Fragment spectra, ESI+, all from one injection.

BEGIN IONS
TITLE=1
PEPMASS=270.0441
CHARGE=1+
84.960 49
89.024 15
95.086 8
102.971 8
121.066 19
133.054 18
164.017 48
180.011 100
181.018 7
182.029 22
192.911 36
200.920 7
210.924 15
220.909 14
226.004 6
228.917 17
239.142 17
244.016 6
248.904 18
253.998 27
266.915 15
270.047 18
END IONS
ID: Probably not a sample metabolite as such: calcium adduct ion, CaC5H16N3O5S+. Estimated probability 0.58. RT 0.7 min.

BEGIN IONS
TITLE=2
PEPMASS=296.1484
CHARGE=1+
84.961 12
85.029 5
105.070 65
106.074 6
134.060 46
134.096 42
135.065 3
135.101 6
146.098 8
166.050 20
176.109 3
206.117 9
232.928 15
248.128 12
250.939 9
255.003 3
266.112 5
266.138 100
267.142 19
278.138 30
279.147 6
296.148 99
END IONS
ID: Best ion formula, uncertain: C15H22NO5+. This scan alone may not settle the call. Estimated probability 0.75. RT 0.9 min.
Peaks: m/z 85.029 C4H5O2+ | m/z 105.070 C8H9+ | m/z 134.060 C8H8NO+ | m/z 134.096 C9H12N+ | m/z 166.050 C8H8NO3+ | m/z 206.117 C12H16NO2+ | m/z 248.128 C14H18NO3+ | m/z 266.138 C14H20NO4+ | m/z 278.138 C15H20NO4+ | m/z 296.148 C15H22NO5+ precursor

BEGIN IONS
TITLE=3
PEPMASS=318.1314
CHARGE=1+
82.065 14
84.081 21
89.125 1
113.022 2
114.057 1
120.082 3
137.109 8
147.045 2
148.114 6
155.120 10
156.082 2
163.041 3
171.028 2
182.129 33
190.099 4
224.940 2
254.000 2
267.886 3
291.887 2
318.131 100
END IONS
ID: Best ion formula, uncertain: C15H21NNaO5+. Another ion of the same compound would help confirm this. RT 1.0 min.

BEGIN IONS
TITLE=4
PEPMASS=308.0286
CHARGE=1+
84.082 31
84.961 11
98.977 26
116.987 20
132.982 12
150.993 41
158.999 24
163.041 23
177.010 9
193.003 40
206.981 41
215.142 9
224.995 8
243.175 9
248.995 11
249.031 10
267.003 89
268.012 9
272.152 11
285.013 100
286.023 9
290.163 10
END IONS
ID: By mass alone: 84.082 C5H10N+. No formula scored well. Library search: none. RT 1.0 min.

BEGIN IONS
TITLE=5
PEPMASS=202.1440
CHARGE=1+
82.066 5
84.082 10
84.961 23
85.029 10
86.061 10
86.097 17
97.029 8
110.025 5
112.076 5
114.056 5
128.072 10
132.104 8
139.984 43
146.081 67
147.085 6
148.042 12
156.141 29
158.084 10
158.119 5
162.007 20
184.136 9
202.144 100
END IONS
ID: Ion formula C10H20NO3+; adduct and structure open. This scan alone may not settle the call. RT 0.6 min.

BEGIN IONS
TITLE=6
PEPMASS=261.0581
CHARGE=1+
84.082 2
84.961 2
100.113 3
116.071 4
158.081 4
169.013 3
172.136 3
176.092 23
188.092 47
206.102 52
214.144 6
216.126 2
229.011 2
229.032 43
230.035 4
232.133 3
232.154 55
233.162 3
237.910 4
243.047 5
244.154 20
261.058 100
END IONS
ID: C8H14NaO8+; most likely C8H14O8 as [M+Na]+. No structure assigned. Some main peaks are unassigned, so the spectrum may be mixed. RT 0.5 min.

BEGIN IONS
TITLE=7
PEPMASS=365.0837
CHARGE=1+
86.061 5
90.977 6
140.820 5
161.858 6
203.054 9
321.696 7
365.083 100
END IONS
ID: Best ion formula, uncertain: C15H18NaO9+. This scan alone may not settle the call. RT 1.5 min.

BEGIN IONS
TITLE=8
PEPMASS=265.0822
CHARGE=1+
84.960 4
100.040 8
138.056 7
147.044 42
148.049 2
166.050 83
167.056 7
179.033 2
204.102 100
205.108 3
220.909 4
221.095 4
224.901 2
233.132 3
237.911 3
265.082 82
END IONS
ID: C12H13N2O5+; most likely C12H12N2O5 as [M+H]+. No structure assigned. This scan alone may not settle the call. Estimated probability 0.78. RT 1.4 min.
Peaks: m/z 100.040 C4H6NO2+ | m/z 147.044 C9H7O2+ | m/z 166.050 C8H8NO3+ | m/z 265.082 C12H13N2O5+ precursor

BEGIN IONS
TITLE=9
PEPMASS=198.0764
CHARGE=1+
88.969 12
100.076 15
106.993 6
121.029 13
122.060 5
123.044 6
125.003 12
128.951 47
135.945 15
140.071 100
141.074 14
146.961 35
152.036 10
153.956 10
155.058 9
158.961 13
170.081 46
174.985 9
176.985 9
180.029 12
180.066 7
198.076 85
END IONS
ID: Best ion formula, uncertain: C9H12NO4+. This spectrum alone may not be enough to confirm it. Estimated probability 0.75. RT 0.5 min.
Peaks: m/z 100.076 C5H10NO+ | m/z 121.029 C7H5O2+ | m/z 122.060 C7H8NO+ | m/z 123.044 C7H7O2+ | m/z 140.071 C7H10NO2+ | m/z 170.081 C8H12NO3+ | m/z 180.066 C9H10NO3+ | m/z 198.076 C9H12NO4+ precursor
Chance of each structure for C9H11NO4 [M+H]+: 11% 2-hydroxy-N-(2-hydroxy-4-methoxyphenyl)acetamide, COc1ccc(NC(=O)CO)c(O)c1 | 89% not listed

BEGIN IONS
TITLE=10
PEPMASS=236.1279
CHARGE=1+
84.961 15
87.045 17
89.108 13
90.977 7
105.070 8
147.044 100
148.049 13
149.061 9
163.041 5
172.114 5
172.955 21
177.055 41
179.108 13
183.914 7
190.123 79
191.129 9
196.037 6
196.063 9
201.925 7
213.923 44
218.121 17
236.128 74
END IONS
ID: C13H18NO3+; most likely C13H17NO3 as [M+H]+. No structure assigned. Estimated probability 0.82. RT 1.4 min.
Peaks: m/z 87.045 C4H7O2+ | m/z 105.070 C8H9+ | m/z 147.044 C9H7O2+ | m/z 177.055 C10H9O3+ | m/z 179.108 C11H15O2+ | m/z 190.123 C12H16NO+ | m/z 236.128 C13H18NO3+ precursor

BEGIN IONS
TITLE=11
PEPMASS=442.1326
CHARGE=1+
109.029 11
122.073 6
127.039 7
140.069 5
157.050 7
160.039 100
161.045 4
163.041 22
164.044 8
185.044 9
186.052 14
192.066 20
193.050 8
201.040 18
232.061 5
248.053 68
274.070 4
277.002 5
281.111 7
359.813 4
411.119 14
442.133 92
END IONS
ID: By mass alone: 109.029 C6H5O2+. Candidate ion formulas, none certain: C19H24NO11+ 0.36. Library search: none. RT 0.6 min.

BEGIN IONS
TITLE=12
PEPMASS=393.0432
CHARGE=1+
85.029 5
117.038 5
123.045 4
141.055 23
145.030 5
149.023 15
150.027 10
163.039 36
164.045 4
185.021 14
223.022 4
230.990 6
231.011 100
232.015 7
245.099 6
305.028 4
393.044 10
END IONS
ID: [M+Na]+ of C15H14O11; best candidate, uncertain: 2-O-Caffeoylhydroxycitric acid, O=C(O)CC(O)(C(=O)O)C(OC(=O)C=Cc1ccc(O)c(O)c1)C(=O)O. Estimated probability 0.57. RT 1.1 min.
Peaks: m/z 85.029 C4H5O2+ | m/z 141.055 C7H9O3+ | m/z 149.023 C8H5O3+ | m/z 163.039 C9H7O3+ | m/z 185.021 C9H6NaO3+ | m/z 231.011 C6H8NaO8+ | m/z 393.044 C15H14NaO11+ precursor
Chance of each structure for C15H14O11 [M+Na]+: 57% 2-O-Caffeoylhydroxycitric acid, O=C(O)CC(O)(C(=O)O)C(OC(=O)C=Cc1ccc(O)c(O)c1)C(=O)O | 43% not listed

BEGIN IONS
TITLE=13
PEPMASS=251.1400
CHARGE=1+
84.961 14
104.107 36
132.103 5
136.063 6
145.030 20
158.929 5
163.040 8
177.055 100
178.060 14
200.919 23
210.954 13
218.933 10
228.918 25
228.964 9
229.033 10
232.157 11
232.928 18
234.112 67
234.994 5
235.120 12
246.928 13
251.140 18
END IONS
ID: [M+H]+ of C13H18N2O3; best candidate, uncertain: COc1cc(C=CC(=O)NCCCN)ccc1O. Class: Cinnamic acids and derivatives. Estimated probability 0.51. RT 1.5 min.
Peaks: m/z 104.107 C5H14NO+ | m/z 177.055 C10H9O3+ | m/z 234.112 C13H16NO3+ | m/z 235.120 C13H17NO3+• | m/z 251.140 C13H19N2O3+ precursor
Chance of each structure for C13H18N2O3 [M+H]+: 51% COc1cc(C=CC(=O)NCCCN)ccc1O | 5% COc1ccc(C=CC(=O)NCCCN)cc1O (in silico) | 44% not listed

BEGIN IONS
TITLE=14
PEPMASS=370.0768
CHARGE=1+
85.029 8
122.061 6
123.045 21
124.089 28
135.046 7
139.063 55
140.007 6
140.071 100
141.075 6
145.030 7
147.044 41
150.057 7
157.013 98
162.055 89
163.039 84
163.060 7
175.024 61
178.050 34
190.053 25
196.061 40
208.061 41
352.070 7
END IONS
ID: C15H16NO10+; most likely C15H15NO10 as [M+H]+. No structure assigned. Estimated probability 0.75. RT 1.4 min.
Peaks: m/z 85.029 C4H5O2+ | m/z 122.061 C7H8NO+ | m/z 139.063 C7H9NO2+• | m/z 140.071 C7H10NO2+ | m/z 147.044 C9H7O2+ | m/z 157.013 C6H5O5+ | m/z 162.055 C9H8NO2+ | m/z 163.039 C9H7O3+ | m/z 175.024 C6H7O6+ | m/z 178.050 C9H8NO3+ | m/z 196.061 C9H10NO4+ | m/z 208.061 C10H10NO4+

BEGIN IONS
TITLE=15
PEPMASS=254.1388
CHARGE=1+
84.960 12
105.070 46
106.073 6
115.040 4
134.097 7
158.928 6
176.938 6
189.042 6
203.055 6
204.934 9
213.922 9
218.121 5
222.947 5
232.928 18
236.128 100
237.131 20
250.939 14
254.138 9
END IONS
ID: C13H20NO4+; most likely C13H19NO4 as [M+H]+. No structure assigned. Class: Benzene and substituted derivatives. Estimated probability 0.89. RT 1.0 min.
Peaks: m/z 105.070 C8H9+ | m/z 134.097 C9H12N+ | m/z 236.128 C13H18NO3+ | m/z 254.138 C13H20NO4+ precursor

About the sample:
Species: Zea mays
Mass spectrometer: Q-Exactive
Preparation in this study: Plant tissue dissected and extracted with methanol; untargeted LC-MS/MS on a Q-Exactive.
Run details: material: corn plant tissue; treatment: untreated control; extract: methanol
Data set: Corn-Bacillus Interaction V
Repository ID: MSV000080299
